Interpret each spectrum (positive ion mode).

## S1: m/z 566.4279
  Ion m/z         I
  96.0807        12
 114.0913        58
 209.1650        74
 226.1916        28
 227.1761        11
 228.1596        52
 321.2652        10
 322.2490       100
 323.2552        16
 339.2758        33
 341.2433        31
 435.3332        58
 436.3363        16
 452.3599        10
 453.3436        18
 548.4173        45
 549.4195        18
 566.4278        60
Ion formula probably C30H56N5O5+. RT 458 s.
Structure candidates for C30H55N5O5 [M+H]+, most likely first: O=C1CCCCCNC(=O)CCCCCNC(=O)CCCCCNC(=O)CCCCCNC(=O)CCCCCN1 11%; N#CCCCCCNC(=O)CCCCCNC(=O)CCCCCNC(=O)CCCCCNC(=O)CCCCCO (in silico) 7%; none of these 82%
Fragment ions: 566.4278 = C30H56N5O5+ precursor; 548.4173 = C30H54N5O4+ (loss of H2O); 453.3436 = C24H45N4O4+ (loss of C6H11NO); 452.3599 = C24H46N5O3+ (loss of C6H10O2); 435.3332 = C24H43N4O3+ (loss of C6H13NO2); 341.2433 = C18H33N2O4+; 339.2758 = C18H35N4O2+; 322.2490 = C18H32N3O2+; 321.2652 = C18H33N4O+; 228.1596 = C12H22NO3+; 226.1916 = C12H24N3O+; 209.1650 = C12H21N2O+; 114.0913 = C6H12NO+; 96.0807 = C6H10N+

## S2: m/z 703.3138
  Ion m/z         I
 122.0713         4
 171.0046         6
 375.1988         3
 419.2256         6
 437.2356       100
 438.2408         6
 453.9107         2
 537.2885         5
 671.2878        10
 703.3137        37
Ion C31H52NaO16+, likely [M+Na]+ of C31H52O16; structure open. Class: Benzene and substituted derivatives. Another ion of the same compound would help confirm this. RT 643 s.
Fragment ions: 703.3137 = C31H52NaO16+ precursor; 671.2878 = C30H48NaO15+ (loss of CH4O); 437.2356 = C18H38NaO10+; 419.2256 = C18H36NaO9+

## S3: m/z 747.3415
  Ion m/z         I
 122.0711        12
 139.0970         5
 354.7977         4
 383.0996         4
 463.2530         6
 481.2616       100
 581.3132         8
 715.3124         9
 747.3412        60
Ion C33H56NaO17+, likely [M+Na]+ of C33H56O17; structure open. Another ion of the same compound would help confirm this. RT 647 s.
Fragment ions: 747.3412 = C33H56NaO17+ precursor; 715.3124 = C32H52NaO16+ (loss of CH4O); 581.3132 = C25H50NaO13+ (loss of C8H6O4); 481.2616 = C20H42NaO11+; 463.2530 = C22H39O10+

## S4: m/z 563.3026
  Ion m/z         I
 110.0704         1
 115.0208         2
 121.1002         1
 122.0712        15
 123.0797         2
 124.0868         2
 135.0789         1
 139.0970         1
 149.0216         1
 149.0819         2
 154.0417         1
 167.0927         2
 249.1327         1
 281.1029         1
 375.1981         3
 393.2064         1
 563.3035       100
Low-mass fragments fit 167.0927 C7H11N4O+, 149.0819 C7H9N4+, 124.0868 C6H10N3+, 122.0712 C6H8N3+. RT 655 s.

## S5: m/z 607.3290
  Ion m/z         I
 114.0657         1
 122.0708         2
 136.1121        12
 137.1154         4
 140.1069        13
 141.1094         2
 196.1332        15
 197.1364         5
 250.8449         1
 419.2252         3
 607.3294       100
The ion is C27H52NaO13+. Another ion of the same compound would help confirm this. RT 666 s.

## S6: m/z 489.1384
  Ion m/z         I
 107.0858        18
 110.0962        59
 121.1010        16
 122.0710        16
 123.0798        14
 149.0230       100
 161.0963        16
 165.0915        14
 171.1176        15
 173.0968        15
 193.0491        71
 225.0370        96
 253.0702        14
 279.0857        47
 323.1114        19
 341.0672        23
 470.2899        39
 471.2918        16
Low-mass fragments fit 123.0798 C8H11O+, 122.0710 C6H8N3+, 121.1010 C9H13+, 110.0962 C7H12N+, 107.0858 C8H11+. RT 675 s.

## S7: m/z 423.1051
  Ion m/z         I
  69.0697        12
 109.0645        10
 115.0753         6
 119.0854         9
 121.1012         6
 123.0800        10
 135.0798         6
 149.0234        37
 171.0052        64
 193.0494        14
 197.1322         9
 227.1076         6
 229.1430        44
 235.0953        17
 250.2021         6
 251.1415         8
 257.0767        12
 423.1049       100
Ion formula probably C21H20NaO8+. RT 884 s.
Fragment ions: 423.1049 = C21H20NaO8+ precursor; 235.0953 = C13H15O4+ (loss of C8H5NaO4); 197.1322 = C15H17+; 193.0494 = C10H9O4+; 149.0234 = C8H5O3+; 135.0798 = C9H11O+; 123.0800 = C8H11O+; 121.1012 = C9H13+; 119.0854 = C9H11+; 115.0753 = C6H11O2+; 109.0645 = C7H9O+; 69.0697 = C5H9+

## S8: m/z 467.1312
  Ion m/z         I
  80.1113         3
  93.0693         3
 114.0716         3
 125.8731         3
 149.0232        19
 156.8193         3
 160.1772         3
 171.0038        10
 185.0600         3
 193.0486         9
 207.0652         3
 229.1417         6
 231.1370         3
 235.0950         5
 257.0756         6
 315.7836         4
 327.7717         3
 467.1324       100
Ion formula probably C23H24NaO9+. This scan alone may not settle the call. RT 891 s.

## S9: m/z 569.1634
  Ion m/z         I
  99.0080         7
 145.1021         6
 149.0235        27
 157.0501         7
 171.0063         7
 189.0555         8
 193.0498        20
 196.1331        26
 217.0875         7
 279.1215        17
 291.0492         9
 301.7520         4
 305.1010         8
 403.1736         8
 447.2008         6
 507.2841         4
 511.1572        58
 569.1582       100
Low-mass fragments fit 99.0080 C4H3O3+. RT 911 s.

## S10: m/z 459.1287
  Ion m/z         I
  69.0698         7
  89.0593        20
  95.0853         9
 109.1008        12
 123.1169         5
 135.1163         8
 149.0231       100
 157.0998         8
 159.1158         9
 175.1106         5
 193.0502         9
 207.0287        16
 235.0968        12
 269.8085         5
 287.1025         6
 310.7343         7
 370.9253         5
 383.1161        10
Ion formula probably C23H23O10+. RT 914 s.
Fragment ions: 235.0968 = C13H15O4+; 207.0287 = C10H7O5+; 193.0502 = C10H9O4+; 175.1106 = C12H15O+; 159.1158 = C12H15+; 149.0231 = C8H5O3+; 135.1163 = C10H15+; 123.1169 = C9H15+; 109.1008 = C8H13+; 95.0853 = C7H11+; 89.0593 = C4H9O2+; 69.0698 = C5H9+

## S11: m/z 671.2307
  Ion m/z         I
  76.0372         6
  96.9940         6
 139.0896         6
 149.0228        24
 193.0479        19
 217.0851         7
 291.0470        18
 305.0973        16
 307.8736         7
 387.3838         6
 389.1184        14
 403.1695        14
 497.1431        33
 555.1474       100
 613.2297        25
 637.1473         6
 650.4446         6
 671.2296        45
Ion formula probably C32H40NaO14+. RT 931 s.
Fragment ions: 671.2296 = C32H40NaO14+ precursor; 555.1474 = C26H28NaO12+ (loss of C6H12O2); 497.1431 = C26H25O10+ (loss of C6H15NaO4); 403.1695 = C29H23O2+; 291.0470 = C12H12NaO7+; 217.0851 = C13H13O3+; 149.0228 = C8H5O3+

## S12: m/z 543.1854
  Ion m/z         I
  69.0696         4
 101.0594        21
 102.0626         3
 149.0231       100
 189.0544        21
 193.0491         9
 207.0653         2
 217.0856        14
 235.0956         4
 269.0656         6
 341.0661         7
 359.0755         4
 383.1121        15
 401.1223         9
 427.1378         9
Ion C28H31O11+, likely [M+H]+ of C28H30O11; structure open. RT 958 s.
Fragment ions: 427.1378 = C23H23O8+ (loss of C5H8O3); 401.1223 = C21H21O8+ (loss of C7H10O3); 383.1121 = C21H19O7+ (loss of C7H12O4); 341.0661 = C18H13O7+; 269.0656 = C12H13O7+; 217.0856 = C13H13O3+; 193.0491 = C10H9O4+; 189.0544 = C11H9O3+; 149.0231 = C8H5O3+; 101.0594 = C5H9O2+; 69.0696 = C5H9+

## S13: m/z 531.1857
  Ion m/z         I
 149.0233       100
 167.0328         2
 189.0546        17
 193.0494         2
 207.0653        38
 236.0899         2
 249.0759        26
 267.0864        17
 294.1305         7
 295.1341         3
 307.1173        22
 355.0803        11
Ion formula probably C27H31O11+. RT 983 s.
Fragment ions: 355.0803 = C19H15O7+ (loss of C8H16O4); 307.1173 = C16H19O6+; 267.0864 = C13H15O6+; 249.0759 = C13H13O5+; 207.0653 = C11H11O4+; 189.0546 = C11H9O3+; 149.0233 = C8H5O3+

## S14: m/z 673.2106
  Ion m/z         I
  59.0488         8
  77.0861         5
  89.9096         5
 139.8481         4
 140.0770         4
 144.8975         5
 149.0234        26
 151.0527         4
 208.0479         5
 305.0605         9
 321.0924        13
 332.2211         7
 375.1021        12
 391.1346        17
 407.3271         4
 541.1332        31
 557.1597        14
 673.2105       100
Low-mass fragments fit 59.0488 C3H7O+. RT 1021 s.

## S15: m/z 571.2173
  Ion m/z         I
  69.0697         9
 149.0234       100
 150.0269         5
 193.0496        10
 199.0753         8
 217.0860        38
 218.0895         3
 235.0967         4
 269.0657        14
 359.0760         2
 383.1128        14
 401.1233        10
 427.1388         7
Ion formula probably C30H35O11+. RT 1049 s.
Fragment ions: 427.1388 = C23H23O8+ (loss of C7H12O3); 401.1233 = C21H21O8+ (loss of C9H14O3); 383.1128 = C21H19O7+ (loss of C9H16O4); 269.0657 = C12H13O7+; 235.0967 = C13H15O4+; 217.0860 = C13H13O3+; 199.0753 = C13H11O2+; 193.0496 = C10H9O4+; 149.0234 = C8H5O3+; 69.0697 = C5H9+

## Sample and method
Source given for the study: environmental samples
Mass spectrometer: Q Exactive
Study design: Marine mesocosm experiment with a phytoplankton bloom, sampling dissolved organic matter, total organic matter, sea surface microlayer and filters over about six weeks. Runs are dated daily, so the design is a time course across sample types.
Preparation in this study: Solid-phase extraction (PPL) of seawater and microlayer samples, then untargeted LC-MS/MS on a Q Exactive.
Extract: solid-phase extraction (PPL)
Material: dissolved organic matter
Setting: seaspray mesocosm
Title: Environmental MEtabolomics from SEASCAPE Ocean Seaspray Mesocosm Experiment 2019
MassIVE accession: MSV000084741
